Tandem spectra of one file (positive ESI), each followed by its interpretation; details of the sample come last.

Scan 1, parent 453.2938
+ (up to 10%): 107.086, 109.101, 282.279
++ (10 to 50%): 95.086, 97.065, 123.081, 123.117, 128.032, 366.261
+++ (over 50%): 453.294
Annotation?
Best ion formula, uncertain: C22H42N2NaO6+. This scan alone may not settle the call. It comes off at 320 s.
Peaks: 95.086: C7H11+; 97.065: C6H9O+; 107.086: C8H11+; 109.101: C8H13+; 123.117: C9H15+; 128.032: C3H7NNaO3+; 282.279: C18H36NO+; 366.261: C19H37NNaO4+ (C3H5NO2 lost); 453.294: C22H42N2NaO6+ precursor

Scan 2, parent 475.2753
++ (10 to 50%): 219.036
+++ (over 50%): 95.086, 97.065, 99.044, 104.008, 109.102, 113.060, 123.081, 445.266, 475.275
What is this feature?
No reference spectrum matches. Formula candidates: C20H43O12+ (85% of fragment height). Losses from the precursor: CH2O to 445.266. Small ions: 113.060 C6H9O2+, 109.102 C8H13+, 99.044 C5H7O2+, 97.065 C6H9O+, 95.086 C7H11+. It comes off at 321 s.

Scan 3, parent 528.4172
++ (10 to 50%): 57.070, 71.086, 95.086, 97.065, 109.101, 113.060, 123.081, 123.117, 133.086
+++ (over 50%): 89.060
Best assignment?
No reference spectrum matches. No confident formula. Small ions: 133.086 C6H13O3+, 123.117 C9H15+, 113.060 C6H9O2+, 109.101 C8H13+, 97.065 C6H9O+, 95.086 C7H11+, 89.060 C4H9O2+, 71.086 C5H11+, 57.070 C4H9+. It comes off at 321 s.

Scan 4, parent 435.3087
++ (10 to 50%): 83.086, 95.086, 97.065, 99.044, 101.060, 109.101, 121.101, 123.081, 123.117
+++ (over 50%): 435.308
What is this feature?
Best ion formula, uncertain: C24H44NaO5+. This ion alone may not settle the call. It comes off at 322 s.
Peaks: 83.086: C6H11+; 95.086: C7H11+; 97.065: C6H9O+; 99.044: C5H7O2+; 101.060: C5H9O2+; 109.101: C8H13+; 123.117: C9H15+; 435.308: C24H44NaO5+ precursor

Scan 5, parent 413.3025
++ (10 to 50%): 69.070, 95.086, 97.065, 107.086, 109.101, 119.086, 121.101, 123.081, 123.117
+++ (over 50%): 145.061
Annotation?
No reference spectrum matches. Formula candidates: C22H41N2O5+ (100% of fragment height). Top candidate: [M+H]+ of C22H40N2O5. Under C22H41N2O5+: main product ions: 145.061 C5H9N2O3+, 123.117 C9H15+, 119.086 C9H11+, 109.101 C8H13+, 107.086 C8H11+, 97.065 C6H9O+, 95.086 C7H11+, 69.070 C5H9+. It comes off at 322 s.

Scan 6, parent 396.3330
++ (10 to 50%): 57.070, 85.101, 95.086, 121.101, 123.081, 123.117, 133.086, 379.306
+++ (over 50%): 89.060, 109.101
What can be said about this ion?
Best ion formula, uncertain: C20H46NO6+. It comes off at 324 s.
Peaks: 57.070: C4H9+; 85.101: C6H13+; 89.060: C4H9O2+; 95.086: C7H11+; 109.101: C8H13+; 123.117: C9H15+; 133.086: C6H13O3+; 379.306: C20H43O6+ (NH3 lost)
Chance of each structure for C20H42O6 [M+NH4]+: 2-[2-[2-[2-(2-decoxyethoxy)ethoxy]ethoxy]ethoxy]ethanol, CCCCCCCCCCOCCOCCOCCOCCOCCO (10%); not listed (90%)

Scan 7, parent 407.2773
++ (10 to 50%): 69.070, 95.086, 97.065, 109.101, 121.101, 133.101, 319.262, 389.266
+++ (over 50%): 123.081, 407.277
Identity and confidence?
Likely formula C22H40O5 ([M+Na]+, ion C22H40NaO5+). It comes off at 324 s.
Peaks: 69.070: C5H9+; 95.086: C7H11+; 97.065: C6H9O+; 109.101: C8H13+; 133.101: C10H13+; 319.262: C19H36NaO2+ (C3H4O3 lost); 389.266: C22H38NaO4+ (H2O lost); 407.277: C22H40NaO5+ precursor

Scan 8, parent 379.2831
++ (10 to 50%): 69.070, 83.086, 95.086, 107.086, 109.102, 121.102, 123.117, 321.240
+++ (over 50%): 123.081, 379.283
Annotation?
Best ion formula, uncertain: C21H40NaO4+. This ion alone may not settle the call. It comes off at 327 s.
Peaks: 69.070: C5H9+; 83.086: C6H11+; 95.086: C7H11+; 107.086: C8H11+; 109.102: C8H13+; 123.117: C9H15+; 321.240: C18H34NaO3+ (C3H6O lost); 379.283: C21H40NaO4+ precursor

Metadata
Species: Mus musculus
Acquired on: Q Exactive
Study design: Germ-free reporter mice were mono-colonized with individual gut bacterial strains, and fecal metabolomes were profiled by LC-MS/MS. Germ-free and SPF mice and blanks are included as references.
Material: feces
Treatment: mono-colonized with Bacteroides uniformis
Data set: Mono-Colonized GF Reporter Mice
